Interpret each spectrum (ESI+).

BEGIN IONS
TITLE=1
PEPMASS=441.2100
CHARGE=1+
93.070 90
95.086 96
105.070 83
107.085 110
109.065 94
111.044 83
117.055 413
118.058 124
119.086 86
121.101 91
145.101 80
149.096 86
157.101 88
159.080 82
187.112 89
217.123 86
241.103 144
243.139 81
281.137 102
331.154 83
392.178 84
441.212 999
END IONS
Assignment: Tentatively (AA-BD)2 linear, O=C(O)CCCCC(=O)OCCCCOC(=O)CCCCC(=O)OCCCCO or a related isomer (C20H34O9, [M+Na]+). This ion alone may not settle the call. (p = 0.65). Retention 517 s.
Annotated peaks: 93.070 = C7H9+; 95.086 = C7H11+; 105.070 = C8H9+; 107.085 = C8H11+; 109.065 = C7H9O+; 111.044 = C6H7O2+; 117.055 = C5H9O3+; 119.086 = C9H11+; 121.101 = C9H13+; 145.101 = C11H13+; 149.096 = C10H13O+; 157.101 = C12H13+; 159.080 = C11H11O+; 187.112 = C13H15O+; 217.123 = C14H17O2+; 281.137 = C13H22NaO5+; 331.154 = C19H23O5+; 441.212 = precursor

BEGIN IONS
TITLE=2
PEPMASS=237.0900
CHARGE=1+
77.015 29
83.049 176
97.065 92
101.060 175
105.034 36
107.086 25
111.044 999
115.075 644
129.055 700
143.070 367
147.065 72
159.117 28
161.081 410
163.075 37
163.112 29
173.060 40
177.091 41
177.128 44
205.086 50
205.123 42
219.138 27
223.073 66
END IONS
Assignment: Best ion formula, uncertain: C10H18ClO4+. (p = 0.64). Retention 523 s.
Annotated peaks: 83.049 = C5H7O+; 97.065 = C6H9O+; 101.060 = C5H9O2+; 111.044 = C6H7O2+; 115.075 = C6H11O2+; 129.055 = C6H9O3+; 143.070 = C7H11O3+ (C3H7ClO lost); 147.065 = C6H11O4+ (C4H7Cl lost); 161.081 = C7H13O4+ (C3H5Cl lost); 223.073 = C9H16ClO4+ (CH2 lost)

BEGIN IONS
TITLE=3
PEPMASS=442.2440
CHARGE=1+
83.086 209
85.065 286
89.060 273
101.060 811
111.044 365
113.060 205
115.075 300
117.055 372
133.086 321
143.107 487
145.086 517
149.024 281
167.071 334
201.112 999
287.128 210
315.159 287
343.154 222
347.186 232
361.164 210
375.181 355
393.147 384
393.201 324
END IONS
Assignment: Best ion formula, uncertain: C22H36NO8+. (p = 0.81). Retention 521 s.
Annotated peaks: 83.086 = C6H11+; 85.065 = C5H9O+; 89.060 = C4H9O2+; 101.060 = C5H9O2+; 111.044 = C6H7O2+; 113.060 = C6H9O2+; 115.075 = C6H11O2+; 117.055 = C5H9O3+; 133.086 = C6H13O3+; 143.107 = C8H15O2+; 145.086 = C7H13O3+; 149.024 = C8H5O3+; 167.071 = C9H11O3+; 201.112 = C10H17O4+; 315.159 = C19H23O4+; 343.154 = C20H23O5+ (C2H13NO3 lost); 347.186 = C20H27O5+ (C2H9NO3 lost); 361.164 = C20H25O6+ (C2H11NO2 lost); 375.181 = C21H27O6+ (CH9NO2 lost)

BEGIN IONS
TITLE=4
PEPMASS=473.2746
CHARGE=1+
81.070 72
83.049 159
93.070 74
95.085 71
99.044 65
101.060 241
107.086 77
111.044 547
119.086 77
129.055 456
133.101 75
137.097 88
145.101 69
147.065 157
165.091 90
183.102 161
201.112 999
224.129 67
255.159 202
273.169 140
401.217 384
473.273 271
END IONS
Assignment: Best ion formula, uncertain: C24H41O9+. (p = 0.67). Retention 524 s.
Annotated peaks: 81.070 = C6H9+; 83.049 = C5H7O+; 93.070 = C7H9+; 95.085 = C7H11+; 99.044 = C5H7O2+; 101.060 = C5H9O2+; 107.086 = C8H11+; 111.044 = C6H7O2+; 119.086 = C9H11+; 129.055 = C6H9O3+; 133.101 = C10H13+; 137.097 = C9H13O+; 145.101 = C11H13+; 147.065 = C6H11O4+; 165.091 = C10H13O2+; 183.102 = C10H15O3+; 201.112 = C10H17O4+; 255.159 = C14H23O4+; 273.169 = C14H25O5+; 401.217 = C20H33O8+ (C4H8O lost); 473.273 = precursor

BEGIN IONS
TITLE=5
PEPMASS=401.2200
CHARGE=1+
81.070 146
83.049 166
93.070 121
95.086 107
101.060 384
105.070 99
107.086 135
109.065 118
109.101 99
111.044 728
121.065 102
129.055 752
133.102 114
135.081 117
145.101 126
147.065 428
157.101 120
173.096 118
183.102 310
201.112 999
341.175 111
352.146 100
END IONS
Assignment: Possibly a dimer of the ion at 201.112. By mass alone: 157.101 C12H13+, 147.065 C6H11O4+, 145.101 C11H13+, 135.081 C9H11O+, 133.102 C10H13+, 129.055 C6H9O3+, 121.065 C8H9O+, 111.044 C6H7O2+, 109.101 C8H13+, 109.065 C7H9O+, 107.086 C8H11+, 105.070 C8H9+, 101.060 C5H9O2+, 95.086 C7H11+, 93.070 C7H9+, 83.049 C5H7O+, 81.070 C6H9+. Candidate ion formulas, none certain: C21H29N4O4+ 0.08. Retention 526 s.

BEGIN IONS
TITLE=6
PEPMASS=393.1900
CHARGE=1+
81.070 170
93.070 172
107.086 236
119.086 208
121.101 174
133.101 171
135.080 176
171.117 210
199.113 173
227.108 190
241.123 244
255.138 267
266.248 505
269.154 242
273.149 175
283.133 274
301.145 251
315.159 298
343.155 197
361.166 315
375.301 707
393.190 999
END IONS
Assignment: C21H29O7+; most likely C21H28O7 as [M+H]+. No structure assigned. (p = 0.79). Retention 533 s.
Annotated peaks: 81.070 = C6H9+; 93.070 = C7H9+; 107.086 = C8H11+; 119.086 = C9H11+; 121.101 = C9H13+; 133.101 = C10H13+; 135.080 = C9H11O+; 171.117 = C13H15+; 199.113 = C14H15O+; 227.108 = C15H15O2+; 241.123 = C16H17O2+; 255.138 = C17H19O2+; 269.154 = C18H21O2+; 273.149 = C17H21O3+; 283.133 = C18H19O3+; 301.145 = C18H21O4+ (C3H8O3 lost); 315.159 = C19H23O4+ (C2H6O3 lost); 343.155 = C20H23O5+ (CH6O2 lost); 361.166 = C20H25O6+ (CH4O lost); 393.190 = precursor

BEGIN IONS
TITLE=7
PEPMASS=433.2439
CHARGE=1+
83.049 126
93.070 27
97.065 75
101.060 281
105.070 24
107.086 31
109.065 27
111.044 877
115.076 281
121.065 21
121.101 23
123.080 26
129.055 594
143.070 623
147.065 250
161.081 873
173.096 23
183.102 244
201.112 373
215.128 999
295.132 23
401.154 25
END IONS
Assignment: C21H37O9+; most likely C21H36O9 as [M+H]+. No structure assigned. (p = 0.74). Retention 526 s.
Annotated peaks: 83.049 = C5H7O+; 97.065 = C6H9O+; 101.060 = C5H9O2+; 111.044 = C6H7O2+; 115.076 = C6H11O2+; 129.055 = C6H9O3+; 143.070 = C7H11O3+; 147.065 = C6H11O4+; 161.081 = C7H13O4+; 183.102 = C10H15O3+; 201.112 = C10H17O4+; 215.128 = C11H19O4+

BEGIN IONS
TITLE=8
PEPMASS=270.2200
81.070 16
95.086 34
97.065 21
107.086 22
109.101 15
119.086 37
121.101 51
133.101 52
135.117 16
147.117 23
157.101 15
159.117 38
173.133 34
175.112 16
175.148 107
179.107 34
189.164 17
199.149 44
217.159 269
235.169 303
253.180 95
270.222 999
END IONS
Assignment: By mass alone: 173.133 C13H17+, 159.117 C12H15+, 157.101 C12H13+, 147.117 C11H15+, 135.117 C10H15+, 133.101 C10H13+, 121.101 C9H13+, 119.086 C9H11+, 107.086 C8H11+, 95.086 C7H11+, 81.070 C6H9+. Retention 521 s.

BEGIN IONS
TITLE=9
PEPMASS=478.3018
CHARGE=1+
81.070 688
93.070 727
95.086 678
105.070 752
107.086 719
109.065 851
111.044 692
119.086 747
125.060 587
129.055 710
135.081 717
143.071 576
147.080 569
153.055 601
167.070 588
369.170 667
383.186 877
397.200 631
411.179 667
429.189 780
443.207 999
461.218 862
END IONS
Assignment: C23H44NO9+; most likely C23H40O9 as [M+NH4]+. No structure assigned. This scan alone may not settle the call. (p = 0.91). Retention 526 s.
Annotated peaks: 81.070 = C6H9+; 93.070 = C7H9+; 95.086 = C7H11+; 105.070 = C8H9+; 107.086 = C8H11+; 109.065 = C7H9O+; 111.044 = C6H7O2+; 119.086 = C9H11+; 125.060 = C7H9O2+; 129.055 = C6H9O3+; 135.081 = C9H11O+; 143.071 = C7H11O3+; 147.080 = C10H11O+; 153.055 = C8H9O3+; 167.070 = C9H11O3+

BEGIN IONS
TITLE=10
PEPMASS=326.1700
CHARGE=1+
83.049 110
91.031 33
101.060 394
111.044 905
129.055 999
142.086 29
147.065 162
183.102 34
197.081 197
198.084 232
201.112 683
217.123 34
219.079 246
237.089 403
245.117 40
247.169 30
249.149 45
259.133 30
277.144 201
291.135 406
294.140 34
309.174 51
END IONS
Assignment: By mass alone: 147.065 C6H11O4+, 129.055 C6H9O3+, 111.044 C6H7O2+, 101.060 C5H9O2+, 83.049 C5H7O+. Retention 535 s.

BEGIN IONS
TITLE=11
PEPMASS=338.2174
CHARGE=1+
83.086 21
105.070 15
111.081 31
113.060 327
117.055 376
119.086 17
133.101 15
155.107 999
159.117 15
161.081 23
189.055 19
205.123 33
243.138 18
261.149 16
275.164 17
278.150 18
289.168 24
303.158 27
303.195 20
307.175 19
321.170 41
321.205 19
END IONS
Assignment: C15H32NO7+; most likely C15H28O7 as [M+NH4]+. No structure assigned. This scan alone may not settle the call. (p = 0.73). Retention 532 s.
Annotated peaks: 113.060 = C6H9O2+; 117.055 = C5H9O3+; 155.107 = C9H15O2+

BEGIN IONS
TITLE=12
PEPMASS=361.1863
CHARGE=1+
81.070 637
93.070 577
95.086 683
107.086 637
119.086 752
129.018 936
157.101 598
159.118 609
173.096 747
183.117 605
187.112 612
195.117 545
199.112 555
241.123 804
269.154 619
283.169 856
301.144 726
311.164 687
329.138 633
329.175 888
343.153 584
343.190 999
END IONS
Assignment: C17H29O8+; most likely C17H28O8 as [M+H]+. No structure assigned. This scan alone may not settle the call. (p = 0.87). Retention 527 s.
Annotated peaks: 81.070 = C6H9+; 93.070 = C7H9+; 95.086 = C7H11+; 107.086 = C8H11+; 119.086 = C9H11+; 129.018 = C5H5O4+; 157.101 = C12H13+; 159.118 = C12H15+; 173.096 = C12H13O+; 183.117 = C14H15+; 187.112 = C13H15O+; 195.117 = C15H15+; 199.112 = C14H15O+; 241.123 = C16H17O2+

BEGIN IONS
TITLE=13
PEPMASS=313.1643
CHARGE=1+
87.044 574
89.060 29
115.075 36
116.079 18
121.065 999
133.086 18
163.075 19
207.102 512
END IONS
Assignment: C16H25O6+; most likely C16H24O6 as [M+H]+. No structure assigned. (p = 0.85). Retention 528 s.
Ranked candidates for C16H24O6 [M+H]+: COc1ccc(CCC(=O)OCCOCCOCCO)cc1 (in silico) (16%); other (84%)
Annotated peaks: 87.044 = C4H7O2+; 121.065 = C8H9O+; 207.102 = C12H15O3+

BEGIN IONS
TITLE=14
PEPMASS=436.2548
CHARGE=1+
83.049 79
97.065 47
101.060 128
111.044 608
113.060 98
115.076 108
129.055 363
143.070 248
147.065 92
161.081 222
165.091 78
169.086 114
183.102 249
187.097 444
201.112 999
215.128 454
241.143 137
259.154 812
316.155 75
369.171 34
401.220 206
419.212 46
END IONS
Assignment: Likely (AA-BD)2 linear, O=C(O)CCCCC(=O)OCCCCOC(=O)CCCCC(=O)OCCCCO or a close isomer (C20H34O9, [M+NH4]+). (p = 0.86). Retention 516 s.
Annotated peaks: 83.049 = C5H7O+; 97.065 = C6H9O+; 101.060 = C5H9O2+; 111.044 = C6H7O2+; 113.060 = C6H9O2+; 115.076 = C6H11O2+; 129.055 = C6H9O3+; 143.070 = C7H11O3+; 147.065 = C6H11O4+; 161.081 = C7H13O4+; 165.091 = C10H13O2+; 169.086 = C9H13O3+; 183.102 = C10H15O3+; 187.097 = C9H15O4+; 201.112 = C10H17O4+; 215.128 = C11H19O4+; 241.143 = C13H21O4+; 259.154 = C13H23O5+

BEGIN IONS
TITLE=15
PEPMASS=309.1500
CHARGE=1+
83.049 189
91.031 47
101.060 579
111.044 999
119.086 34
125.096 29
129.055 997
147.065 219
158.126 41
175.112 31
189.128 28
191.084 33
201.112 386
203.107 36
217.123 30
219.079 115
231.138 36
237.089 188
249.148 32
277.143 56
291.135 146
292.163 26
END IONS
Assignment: By mass alone: 147.065 C6H11O4+, 111.044 C6H7O2+, 101.060 C5H9O2+, 83.049 C5H7O+. Retention 535 s.

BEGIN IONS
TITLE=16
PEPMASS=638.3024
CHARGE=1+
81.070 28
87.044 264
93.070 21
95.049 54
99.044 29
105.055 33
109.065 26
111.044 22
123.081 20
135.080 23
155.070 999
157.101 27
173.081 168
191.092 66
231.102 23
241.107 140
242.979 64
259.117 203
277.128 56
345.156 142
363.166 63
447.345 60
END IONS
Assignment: Likely CC(O)CC(=O)OC(C)CC(=O)OC(C)CC(=O)OC(C)CC(=O)OC(C)CC(=O)OC(C)CC(=O)OC(C)CC(=O)O (C28H44O15, [M+NH4]+). (p = 0.73). Retention 530 s.
Ranked candidates for C28H44O15 [M+NH4]+: CC(O)CC(=O)OC(C)CC(=O)OC(C)CC(=O)OC(C)CC(=O)OC(C)CC(=O)OC(C)CC(=O)OC(C)CC(=O)O (73%); other (27%)
Annotated peaks: 87.044 = C4H7O2+; 95.049 = C6H7O+; 155.070 = C8H11O3+; 173.081 = C8H13O4+; 191.092 = C8H15O5+; 241.107 = C12H17O5+; 277.128 = C12H21O7+; 345.156 = C16H25O8+; 363.166 = C16H27O9+

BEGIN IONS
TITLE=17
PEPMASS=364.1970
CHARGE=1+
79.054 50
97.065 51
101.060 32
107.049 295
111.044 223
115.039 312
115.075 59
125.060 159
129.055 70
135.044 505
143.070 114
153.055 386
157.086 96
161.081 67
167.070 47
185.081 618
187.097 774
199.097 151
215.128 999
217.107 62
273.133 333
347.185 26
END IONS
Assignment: Best ion formula, uncertain: C16H30NO8+. (p = 0.81). Retention 525 s.
Annotated peaks: 79.054 = C6H7+; 97.065 = C6H9O+; 107.049 = C7H7O+; 111.044 = C6H7O2+; 115.039 = C5H7O3+; 115.075 = C6H11O2+; 125.060 = C7H9O2+; 129.055 = C6H9O3+; 135.044 = C8H7O2+; 143.070 = C7H11O3+; 153.055 = C8H9O3+; 157.086 = C8H13O3+; 161.081 = C7H13O4+; 167.070 = C9H11O3+; 185.081 = C9H13O4+; 187.097 = C9H15O4+; 199.097 = C10H15O4+; 215.128 = C11H19O4+; 217.107 = C10H17O5+; 273.133 = C13H21O6+ (C3H9NO2 lost)

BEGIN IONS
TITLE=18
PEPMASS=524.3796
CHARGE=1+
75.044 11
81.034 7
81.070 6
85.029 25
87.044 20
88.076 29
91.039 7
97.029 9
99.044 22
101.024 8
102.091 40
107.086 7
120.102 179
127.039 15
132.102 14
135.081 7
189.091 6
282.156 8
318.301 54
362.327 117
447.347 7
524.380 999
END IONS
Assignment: Precursor loses C6H10O5 to 362.327. Candidate ion formulas, none certain: C26H54NO9+ 0.80. Under C26H54NO9+: peaks explained: 362.327 C20H44NO4+, 318.301 C18H40NO3+, 282.156 C11H24NO7+, 127.039 C6H7O3+, 101.024 C4H5O3+, 99.044 C5H7O2+, 97.029 C5H5O2+, 91.039 C3H7O3+, 87.044 C4H7O2+, 85.029 C4H5O2+, 75.044 C3H7O2+. Retention 517 s.

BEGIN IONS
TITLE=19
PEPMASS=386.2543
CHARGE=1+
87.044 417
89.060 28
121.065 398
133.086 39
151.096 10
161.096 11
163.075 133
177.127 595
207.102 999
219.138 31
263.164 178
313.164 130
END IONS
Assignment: Likely Cc1cc(CCC(=O)OCCOCCOCCO)cc(C(C)(C)C)c1O (C20H32O6, [M+NH4]+). (p = 0.80). Retention 527 s.
Ranked candidates for C20H32O6 [M+NH4]+: Cc1cc(CCC(=O)OCCOCCOCCO)cc(C(C)(C)C)c1O (80%); other (20%)
Annotated peaks: 87.044 = C4H7O2+; 121.065 = C8H9O+; 163.075 = C10H11O2+; 177.127 = C12H17O+ (piece *Cc1cc(C)c(O)c(C(C)(C)C)c1); 207.102 = C12H15O3+; 313.164 = C16H25O6+ (piece *c1cc(CCC(=O)OCCOCCOCCO)cc(C)c1O)

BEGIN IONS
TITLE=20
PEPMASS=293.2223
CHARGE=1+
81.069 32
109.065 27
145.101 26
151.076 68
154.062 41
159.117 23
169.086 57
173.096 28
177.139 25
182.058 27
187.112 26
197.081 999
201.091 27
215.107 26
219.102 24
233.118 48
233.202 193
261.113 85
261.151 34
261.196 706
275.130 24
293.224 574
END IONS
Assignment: Best ion formula, uncertain: C17H29N2O2+. This scan alone may not settle the call. Retention 536 s.

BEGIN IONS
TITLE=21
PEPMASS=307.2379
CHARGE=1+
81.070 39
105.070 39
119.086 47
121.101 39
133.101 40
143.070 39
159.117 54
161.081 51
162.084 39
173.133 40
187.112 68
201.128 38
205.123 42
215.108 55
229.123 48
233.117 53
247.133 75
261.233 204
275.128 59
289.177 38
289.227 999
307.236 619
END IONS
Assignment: Precursor loses H2O to 289.227, CH2O2 to 261.233. Candidate ion formulas, none certain: C18H31N2O2+ 0.92. Top candidate: [M+H]+ of C18H30N2O2. Under C18H31N2O2+: fragments: 289.227 C18H29N2O+, 261.233 C17H29N2+, 205.123 C13H17O2+, 173.133 C13H17+, 159.117 C12H15+, 119.086 C9H11+. Retention 526 s.

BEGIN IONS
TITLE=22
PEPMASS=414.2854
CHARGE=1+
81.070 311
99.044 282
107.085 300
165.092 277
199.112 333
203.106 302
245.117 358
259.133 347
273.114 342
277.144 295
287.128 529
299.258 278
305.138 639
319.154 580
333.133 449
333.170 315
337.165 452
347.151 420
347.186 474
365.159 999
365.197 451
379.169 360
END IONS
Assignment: Best ion formula, uncertain: C22H40NO6+. This scan alone may not settle the call. Some main peaks are unassigned, so the spectrum may be mixed. Retention 530 s.

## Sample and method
Source given for the study: environmental samples
Instrument: Q Exactive
Preparation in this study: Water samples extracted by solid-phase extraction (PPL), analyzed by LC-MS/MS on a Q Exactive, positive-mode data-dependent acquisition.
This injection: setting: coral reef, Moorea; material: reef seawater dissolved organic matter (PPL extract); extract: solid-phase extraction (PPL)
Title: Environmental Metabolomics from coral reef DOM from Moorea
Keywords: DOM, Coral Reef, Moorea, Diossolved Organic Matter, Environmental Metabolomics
